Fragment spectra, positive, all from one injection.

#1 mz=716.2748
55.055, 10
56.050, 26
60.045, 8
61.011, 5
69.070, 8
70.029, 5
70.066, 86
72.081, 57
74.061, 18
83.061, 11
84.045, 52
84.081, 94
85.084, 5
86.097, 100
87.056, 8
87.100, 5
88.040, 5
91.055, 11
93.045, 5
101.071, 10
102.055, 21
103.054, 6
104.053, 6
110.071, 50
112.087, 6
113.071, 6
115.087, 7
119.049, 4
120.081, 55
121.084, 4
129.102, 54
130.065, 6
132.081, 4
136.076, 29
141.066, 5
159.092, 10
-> Fragments with one fitting formula: 159.092 C10H11N2+, 141.066 C6H9N2O2+, 136.076 C8H10NO+, 130.065 C9H8N+, 129.102 C6H13N2O+, 120.081 C8H10N+, 115.087 C5H11N2O+, 113.071 C5H9N2O+, 112.087 C5H10N3+, 110.071 C5H8N3+, 103.054 C8H7+, 102.055 C4H8NO2+, 101.071 C4H9N2O+, 93.045 C5H5N2+, 91.055 C7H7+, 87.056 C3H7N2O+, 86.097 C5H12N+, 84.081 C5H10N+, 84.045 C4H6NO+, 83.061 C4H7N2+, 74.061 C3H8NO+, 72.081 C4H10N+, 70.066 C4H8N+, 70.029 C3H4NO+, 69.070 C5H9+, 60.045 C2H6NO+, 56.050 C3H6N+. Possible markers: 136.076 (tyrosine immonium), 120.081 (phenylalanine immonium), 110.071 (histidine immonium). Observed at 149 s.

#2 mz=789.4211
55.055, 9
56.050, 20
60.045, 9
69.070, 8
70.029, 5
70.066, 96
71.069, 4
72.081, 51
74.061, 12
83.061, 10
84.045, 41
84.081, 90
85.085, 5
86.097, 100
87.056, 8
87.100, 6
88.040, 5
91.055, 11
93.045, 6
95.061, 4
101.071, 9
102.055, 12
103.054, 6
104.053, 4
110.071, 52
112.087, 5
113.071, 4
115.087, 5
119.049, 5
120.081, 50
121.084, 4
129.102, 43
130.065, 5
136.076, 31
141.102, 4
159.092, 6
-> Fragments with one fitting formula: 159.092 C10H11N2+, 136.076 C8H10NO+, 129.102 C6H13N2O+, 120.081 C8H10N+, 115.087 C5H11N2O+, 112.087 C5H10N3+, 110.071 C5H8N3+, 103.054 C8H7+, 102.055 C4H8NO2+, 101.071 C4H9N2O+, 93.045 C5H5N2+, 91.055 C7H7+, 88.040 C3H6NO2+, 87.056 C3H7N2O+, 86.097 C5H12N+, 84.081 C5H10N+, 84.045 C4H6NO+, 83.061 C4H7N2+, 74.061 C3H8NO+, 72.081 C4H10N+, 70.066 C4H8N+, 70.029 C3H4NO+, 69.070 C5H9+, 60.045 C2H6NO+, 56.050 C3H6N+, 55.055 C4H7+. Possible markers: 136.076 (tyrosine immonium), 120.081 (phenylalanine immonium), 110.071 (histidine immonium). Observed at 152 s.

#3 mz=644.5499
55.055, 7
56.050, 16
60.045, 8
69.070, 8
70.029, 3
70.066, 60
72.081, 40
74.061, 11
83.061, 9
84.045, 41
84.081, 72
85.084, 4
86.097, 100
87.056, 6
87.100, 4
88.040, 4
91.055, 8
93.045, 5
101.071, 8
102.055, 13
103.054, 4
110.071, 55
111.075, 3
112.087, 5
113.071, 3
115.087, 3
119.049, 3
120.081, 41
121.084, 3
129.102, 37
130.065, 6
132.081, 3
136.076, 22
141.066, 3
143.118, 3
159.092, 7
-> Fragments with one fitting formula: 159.092 C10H11N2+, 136.076 C8H10NO+, 130.065 C9H8N+, 129.102 C6H13N2O+, 120.081 C8H10N+, 112.087 C5H10N3+, 110.071 C5H8N3+, 102.055 C4H8NO2+, 101.071 C4H9N2O+, 93.045 C5H5N2+, 91.055 C7H7+, 87.056 C3H7N2O+, 86.097 C5H12N+, 84.081 C5H10N+, 84.045 C4H6NO+, 83.061 C4H7N2+, 74.061 C3H8NO+, 72.081 C4H10N+, 70.066 C4H8N+, 69.070 C5H9+, 60.045 C2H6NO+, 56.050 C3H6N+, 55.055 C4H7+. Possible markers: 136.076 (tyrosine immonium), 120.081 (phenylalanine immonium), 110.071 (histidine immonium). Observed at 151 s.

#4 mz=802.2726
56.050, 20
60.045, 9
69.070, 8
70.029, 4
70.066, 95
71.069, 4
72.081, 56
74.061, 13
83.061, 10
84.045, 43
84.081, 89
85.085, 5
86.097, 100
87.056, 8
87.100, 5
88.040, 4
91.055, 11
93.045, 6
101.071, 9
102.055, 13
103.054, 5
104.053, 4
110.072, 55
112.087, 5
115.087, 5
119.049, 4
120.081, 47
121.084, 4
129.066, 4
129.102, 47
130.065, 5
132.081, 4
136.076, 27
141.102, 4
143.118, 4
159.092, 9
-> Fragments with one fitting formula: 159.092 C10H11N2+, 136.076 C8H10NO+, 130.065 C9H8N+, 129.102 C6H13N2O+, 120.081 C8H10N+, 112.087 C5H10N3+, 110.072 C5H8N3+, 103.054 C8H7+, 102.055 C4H8NO2+, 101.071 C4H9N2O+, 93.045 C5H5N2+, 91.055 C7H7+, 87.056 C3H7N2O+, 86.097 C5H12N+, 84.081 C5H10N+, 84.045 C4H6NO+, 83.061 C4H7N2+, 74.061 C3H8NO+, 72.081 C4H10N+, 70.066 C4H8N+, 69.070 C5H9+, 60.045 C2H6NO+, 56.050 C3H6N+. Possible markers: 136.076 (tyrosine immonium), 120.081 (phenylalanine immonium), 110.072 (histidine immonium). Observed at 148 s.

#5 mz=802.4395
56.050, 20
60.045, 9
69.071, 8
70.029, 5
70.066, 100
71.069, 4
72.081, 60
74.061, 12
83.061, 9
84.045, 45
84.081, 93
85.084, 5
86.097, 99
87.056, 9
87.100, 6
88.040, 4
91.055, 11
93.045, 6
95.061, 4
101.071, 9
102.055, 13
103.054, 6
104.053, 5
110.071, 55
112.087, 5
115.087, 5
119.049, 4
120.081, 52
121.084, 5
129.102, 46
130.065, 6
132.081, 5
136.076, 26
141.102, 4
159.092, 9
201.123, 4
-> Fragments with one fitting formula: 159.092 C10H11N2+, 136.076 C8H10NO+, 130.065 C9H8N+, 129.102 C6H13N2O+, 120.081 C8H10N+, 110.071 C5H8N3+, 103.054 C8H7+, 102.055 C4H8NO2+, 101.071 C4H9N2O+, 93.045 C5H5N2+, 91.055 C7H7+, 87.056 C3H7N2O+, 86.097 C5H12N+, 84.081 C5H10N+, 84.045 C4H6NO+, 83.061 C4H7N2+, 74.061 C3H8NO+, 72.081 C4H10N+, 70.066 C4H8N+, 70.029 C3H4NO+, 69.071 C5H9+, 60.045 C2H6NO+, 56.050 C3H6N+. Possible markers: 136.076 (tyrosine immonium), 120.081 (phenylalanine immonium), 110.071 (histidine immonium). Observed at 152 s.

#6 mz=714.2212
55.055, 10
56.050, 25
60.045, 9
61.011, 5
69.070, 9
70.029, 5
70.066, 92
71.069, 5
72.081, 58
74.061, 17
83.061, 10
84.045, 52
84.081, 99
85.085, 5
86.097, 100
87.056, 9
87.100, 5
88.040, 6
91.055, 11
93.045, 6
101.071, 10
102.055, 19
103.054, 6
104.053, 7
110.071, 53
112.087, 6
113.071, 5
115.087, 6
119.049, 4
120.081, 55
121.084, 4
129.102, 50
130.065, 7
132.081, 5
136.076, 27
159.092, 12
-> Fragments with one fitting formula: 159.092 C10H11N2+, 136.076 C8H10NO+, 130.065 C9H8N+, 129.102 C6H13N2O+, 120.081 C8H10N+, 115.087 C5H11N2O+, 113.071 C5H9N2O+, 112.087 C5H10N3+, 110.071 C5H8N3+, 103.054 C8H7+, 102.055 C4H8NO2+, 101.071 C4H9N2O+, 93.045 C5H5N2+, 91.055 C7H7+, 88.040 C3H6NO2+, 87.056 C3H7N2O+, 86.097 C5H12N+, 84.081 C5H10N+, 84.045 C4H6NO+, 83.061 C4H7N2+, 74.061 C3H8NO+, 72.081 C4H10N+, 70.066 C4H8N+, 69.070 C5H9+, 60.045 C2H6NO+, 56.050 C3H6N+, 55.055 C4H7+. Possible markers: 136.076 (tyrosine immonium), 120.081 (phenylalanine immonium), 110.071 (histidine immonium). Observed at 151 s.

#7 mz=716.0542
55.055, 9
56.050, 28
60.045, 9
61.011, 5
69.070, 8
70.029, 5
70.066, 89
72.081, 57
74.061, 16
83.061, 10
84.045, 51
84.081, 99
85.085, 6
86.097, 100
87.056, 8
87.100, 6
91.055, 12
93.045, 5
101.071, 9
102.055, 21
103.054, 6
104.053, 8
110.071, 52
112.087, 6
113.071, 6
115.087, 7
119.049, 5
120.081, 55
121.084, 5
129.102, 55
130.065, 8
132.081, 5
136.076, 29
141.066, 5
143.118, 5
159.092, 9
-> Fragments with one fitting formula: 159.092 C10H11N2+, 141.066 C6H9N2O2+, 136.076 C8H10NO+, 130.065 C9H8N+, 129.102 C6H13N2O+, 120.081 C8H10N+, 115.087 C5H11N2O+, 113.071 C5H9N2O+, 112.087 C5H10N3+, 110.071 C5H8N3+, 103.054 C8H7+, 102.055 C4H8NO2+, 101.071 C4H9N2O+, 91.055 C7H7+, 87.056 C3H7N2O+, 86.097 C5H12N+, 84.081 C5H10N+, 84.045 C4H6NO+, 83.061 C4H7N2+, 74.061 C3H8NO+, 72.081 C4H10N+, 70.066 C4H8N+, 70.029 C3H4NO+, 69.070 C5H9+, 60.045 C2H6NO+, 56.050 C3H6N+, 55.055 C4H7+. Possible markers: 136.076 (tyrosine immonium), 120.081 (phenylalanine immonium), 110.071 (histidine immonium). Observed at 149 s.

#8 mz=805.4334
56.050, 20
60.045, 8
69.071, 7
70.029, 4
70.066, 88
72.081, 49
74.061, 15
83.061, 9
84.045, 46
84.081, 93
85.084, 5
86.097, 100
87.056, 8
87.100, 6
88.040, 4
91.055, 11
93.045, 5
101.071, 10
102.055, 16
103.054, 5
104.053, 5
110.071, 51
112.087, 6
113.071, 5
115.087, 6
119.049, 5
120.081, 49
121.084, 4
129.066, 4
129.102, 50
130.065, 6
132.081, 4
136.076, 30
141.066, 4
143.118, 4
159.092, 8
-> Fragments with one fitting formula: 159.092 C10H11N2+, 136.076 C8H10NO+, 130.065 C9H8N+, 129.102 C6H13N2O+, 120.081 C8H10N+, 115.087 C5H11N2O+, 112.087 C5H10N3+, 110.071 C5H8N3+, 102.055 C4H8NO2+, 101.071 C4H9N2O+, 93.045 C5H5N2+, 91.055 C7H7+, 87.056 C3H7N2O+, 86.097 C5H12N+, 84.081 C5H10N+, 84.045 C4H6NO+, 83.061 C4H7N2+, 74.061 C3H8NO+, 72.081 C4H10N+, 70.066 C4H8N+, 69.071 C5H9+, 60.045 C2H6NO+, 56.050 C3H6N+. Possible markers: 136.076 (tyrosine immonium), 120.081 (phenylalanine immonium), 110.071 (histidine immonium). Observed at 147 s.

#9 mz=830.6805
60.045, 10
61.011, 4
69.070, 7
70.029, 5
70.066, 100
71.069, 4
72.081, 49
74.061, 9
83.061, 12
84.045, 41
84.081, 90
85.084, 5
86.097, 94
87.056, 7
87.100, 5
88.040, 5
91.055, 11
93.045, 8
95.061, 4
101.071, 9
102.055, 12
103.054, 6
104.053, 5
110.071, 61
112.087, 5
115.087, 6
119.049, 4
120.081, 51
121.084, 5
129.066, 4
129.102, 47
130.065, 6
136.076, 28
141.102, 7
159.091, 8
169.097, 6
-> Fragments with one fitting formula: 159.091 C10H11N2+, 141.102 C7H13N2O+, 136.076 C8H10NO+, 130.065 C9H8N+, 129.102 C6H13N2O+, 120.081 C8H10N+, 115.087 C5H11N2O+, 110.071 C5H8N3+, 103.054 C8H7+, 102.055 C4H8NO2+, 101.071 C4H9N2O+, 93.045 C5H5N2+, 91.055 C7H7+, 88.040 C3H6NO2+, 87.056 C3H7N2O+, 86.097 C5H12N+, 84.081 C5H10N+, 84.045 C4H6NO+, 83.061 C4H7N2+, 74.061 C3H8NO+, 72.081 C4H10N+, 70.066 C4H8N+, 69.070 C5H9+, 60.045 C2H6NO+. Possible markers: 136.076 (tyrosine immonium), 120.081 (phenylalanine immonium), 110.071 (histidine immonium). Observed at 151 s.

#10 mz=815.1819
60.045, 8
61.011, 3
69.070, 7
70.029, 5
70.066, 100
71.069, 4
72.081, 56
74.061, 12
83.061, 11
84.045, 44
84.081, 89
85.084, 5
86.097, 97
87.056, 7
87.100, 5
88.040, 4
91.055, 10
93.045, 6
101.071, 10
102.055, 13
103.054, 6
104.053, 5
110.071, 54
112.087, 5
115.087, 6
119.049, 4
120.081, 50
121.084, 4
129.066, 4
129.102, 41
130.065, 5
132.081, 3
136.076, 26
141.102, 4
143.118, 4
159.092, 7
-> Fragments with one fitting formula: 159.092 C10H11N2+, 136.076 C8H10NO+, 130.065 C9H8N+, 129.102 C6H13N2O+, 120.081 C8H10N+, 115.087 C5H11N2O+, 112.087 C5H10N3+, 110.071 C5H8N3+, 103.054 C8H7+, 102.055 C4H8NO2+, 101.071 C4H9N2O+, 93.045 C5H5N2+, 91.055 C7H7+, 87.056 C3H7N2O+, 86.097 C5H12N+, 84.081 C5H10N+, 84.045 C4H6NO+, 83.061 C4H7N2+, 74.061 C3H8NO+, 72.081 C4H10N+, 70.066 C4H8N+, 69.070 C5H9+, 60.045 C2H6NO+. Possible markers: 136.076 (tyrosine immonium), 120.081 (phenylalanine immonium), 110.071 (histidine immonium). Observed at 150 s.

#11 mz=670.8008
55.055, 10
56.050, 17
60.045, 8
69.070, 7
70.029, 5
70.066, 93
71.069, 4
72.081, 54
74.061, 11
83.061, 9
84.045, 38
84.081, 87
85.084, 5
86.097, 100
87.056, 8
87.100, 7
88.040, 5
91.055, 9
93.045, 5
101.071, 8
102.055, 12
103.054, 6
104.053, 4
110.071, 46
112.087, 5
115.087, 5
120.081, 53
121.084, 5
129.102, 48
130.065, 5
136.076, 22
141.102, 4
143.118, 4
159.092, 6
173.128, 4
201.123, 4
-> Fragments with one fitting formula: 159.092 C10H11N2+, 136.076 C8H10NO+, 129.102 C6H13N2O+, 120.081 C8H10N+, 112.087 C5H10N3+, 110.071 C5H8N3+, 103.054 C8H7+, 102.055 C4H8NO2+, 101.071 C4H9N2O+, 91.055 C7H7+, 88.040 C3H6NO2+, 87.056 C3H7N2O+, 86.097 C5H12N+, 84.081 C5H10N+, 84.045 C4H6NO+, 83.061 C4H7N2+, 74.061 C3H8NO+, 72.081 C4H10N+, 70.066 C4H8N+, 69.070 C5H9+, 60.045 C2H6NO+, 56.050 C3H6N+, 55.055 C4H7+. Possible markers: 136.076 (tyrosine immonium), 120.081 (phenylalanine immonium), 110.071 (histidine immonium). Observed at 152 s.

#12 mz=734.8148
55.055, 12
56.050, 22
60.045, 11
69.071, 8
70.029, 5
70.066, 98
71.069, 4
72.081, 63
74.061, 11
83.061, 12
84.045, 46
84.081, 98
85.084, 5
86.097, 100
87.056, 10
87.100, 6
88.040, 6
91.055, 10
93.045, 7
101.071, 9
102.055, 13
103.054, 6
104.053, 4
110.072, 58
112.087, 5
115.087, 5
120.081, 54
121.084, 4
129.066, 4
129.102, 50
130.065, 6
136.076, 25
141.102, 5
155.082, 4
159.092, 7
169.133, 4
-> Fragments with one fitting formula: 159.092 C10H11N2+, 136.076 C8H10NO+, 130.065 C9H8N+, 129.102 C6H13N2O+, 120.081 C8H10N+, 112.087 C5H10N3+, 110.072 C5H8N3+, 103.054 C8H7+, 102.055 C4H8NO2+, 101.071 C4H9N2O+, 93.045 C5H5N2+, 91.055 C7H7+, 88.040 C3H6NO2+, 87.056 C3H7N2O+, 86.097 C5H12N+, 84.081 C5H10N+, 84.045 C4H6NO+, 83.061 C4H7N2+, 74.061 C3H8NO+, 72.081 C4H10N+, 70.066 C4H8N+, 70.029 C3H4NO+, 69.071 C5H9+, 60.045 C2H6NO+, 56.050 C3H6N+. Possible markers: 136.076 (tyrosine immonium), 120.081 (phenylalanine immonium), 110.072 (histidine immonium). Observed at 152 s.

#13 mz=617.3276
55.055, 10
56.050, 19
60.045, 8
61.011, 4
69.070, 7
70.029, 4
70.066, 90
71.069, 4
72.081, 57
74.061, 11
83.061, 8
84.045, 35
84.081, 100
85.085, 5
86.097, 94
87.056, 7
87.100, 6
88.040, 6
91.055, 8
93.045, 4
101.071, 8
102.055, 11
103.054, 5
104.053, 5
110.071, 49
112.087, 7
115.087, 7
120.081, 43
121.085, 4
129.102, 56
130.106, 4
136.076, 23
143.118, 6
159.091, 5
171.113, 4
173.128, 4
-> Best ion formula, uncertain: C30H51NO10P+. What was isolated is the M+1 isotope of that ion. Confidence 0.64. Observed at 151 s.

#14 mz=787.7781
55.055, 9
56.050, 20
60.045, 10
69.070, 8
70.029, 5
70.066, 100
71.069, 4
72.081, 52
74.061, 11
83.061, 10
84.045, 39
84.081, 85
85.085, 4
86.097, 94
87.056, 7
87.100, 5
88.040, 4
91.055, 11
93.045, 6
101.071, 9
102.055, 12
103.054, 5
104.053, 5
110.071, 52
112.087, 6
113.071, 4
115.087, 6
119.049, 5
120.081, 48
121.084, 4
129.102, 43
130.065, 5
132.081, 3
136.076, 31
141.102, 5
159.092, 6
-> Fragments with one fitting formula: 159.092 C10H11N2+, 136.076 C8H10NO+, 130.065 C9H8N+, 129.102 C6H13N2O+, 120.081 C8H10N+, 115.087 C5H11N2O+, 112.087 C5H10N3+, 110.071 C5H8N3+, 102.055 C4H8NO2+, 101.071 C4H9N2O+, 93.045 C5H5N2+, 91.055 C7H7+, 87.056 C3H7N2O+, 86.097 C5H12N+, 84.081 C5H10N+, 84.045 C4H6NO+, 83.061 C4H7N2+, 74.061 C3H8NO+, 72.081 C4H10N+, 70.066 C4H8N+, 69.070 C5H9+, 60.045 C2H6NO+, 56.050 C3H6N+, 55.055 C4H7+. Possible markers: 136.076 (tyrosine immonium), 120.081 (phenylalanine immonium), 110.071 (histidine immonium). Observed at 149 s.

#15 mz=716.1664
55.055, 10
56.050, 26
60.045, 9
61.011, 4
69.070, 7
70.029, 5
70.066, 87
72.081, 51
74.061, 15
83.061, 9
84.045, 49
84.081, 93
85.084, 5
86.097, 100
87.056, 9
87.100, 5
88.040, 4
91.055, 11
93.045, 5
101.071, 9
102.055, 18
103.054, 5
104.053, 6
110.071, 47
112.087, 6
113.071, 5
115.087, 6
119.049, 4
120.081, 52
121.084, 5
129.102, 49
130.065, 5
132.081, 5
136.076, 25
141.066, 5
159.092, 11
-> Fragments with one fitting formula: 159.092 C10H11N2+, 136.076 C8H10NO+, 132.081 C9H10N+, 130.065 C9H8N+, 129.102 C6H13N2O+, 120.081 C8H10N+, 115.087 C5H11N2O+, 112.087 C5H10N3+, 110.071 C5H8N3+, 103.054 C8H7+, 102.055 C4H8NO2+, 101.071 C4H9N2O+, 91.055 C7H7+, 87.056 C3H7N2O+, 86.097 C5H12N+, 84.081 C5H10N+, 84.045 C4H6NO+, 83.061 C4H7N2+, 74.061 C3H8NO+, 72.081 C4H10N+, 70.066 C4H8N+, 69.070 C5H9+, 60.045 C2H6NO+, 56.050 C3H6N+, 55.055 C4H7+. Possible markers: 136.076 (tyrosine immonium), 120.081 (phenylalanine immonium), 110.071 (histidine immonium). Observed at 151 s.

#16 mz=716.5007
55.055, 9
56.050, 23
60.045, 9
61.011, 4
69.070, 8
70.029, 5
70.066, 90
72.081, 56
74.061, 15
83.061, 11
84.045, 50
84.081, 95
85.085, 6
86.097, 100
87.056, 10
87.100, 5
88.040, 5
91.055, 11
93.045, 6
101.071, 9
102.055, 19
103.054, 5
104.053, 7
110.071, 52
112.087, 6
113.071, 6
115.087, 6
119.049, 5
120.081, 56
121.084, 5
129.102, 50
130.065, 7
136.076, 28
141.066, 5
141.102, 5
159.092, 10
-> Fragments with one fitting formula: 159.092 C10H11N2+, 141.066 C6H9N2O2+, 136.076 C8H10NO+, 130.065 C9H8N+, 129.102 C6H13N2O+, 120.081 C8H10N+, 115.087 C5H11N2O+, 113.071 C5H9N2O+, 112.087 C5H10N3+, 110.071 C5H8N3+, 103.054 C8H7+, 102.055 C4H8NO2+, 101.071 C4H9N2O+, 93.045 C5H5N2+, 91.055 C7H7+, 87.056 C3H7N2O+, 86.097 C5H12N+, 84.081 C5H10N+, 84.045 C4H6NO+, 83.061 C4H7N2+, 74.061 C3H8NO+, 72.081 C4H10N+, 70.066 C4H8N+, 70.029 C3H4NO+, 69.070 C5H9+, 60.045 C2H6NO+, 56.050 C3H6N+. Possible markers: 136.076 (tyrosine immonium), 120.081 (phenylalanine immonium), 110.071 (histidine immonium). Observed at 151 s.

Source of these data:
Instrument: Q Exactive
Run type: blank
Method: C8 column, positive mode, Q Exactive
Title: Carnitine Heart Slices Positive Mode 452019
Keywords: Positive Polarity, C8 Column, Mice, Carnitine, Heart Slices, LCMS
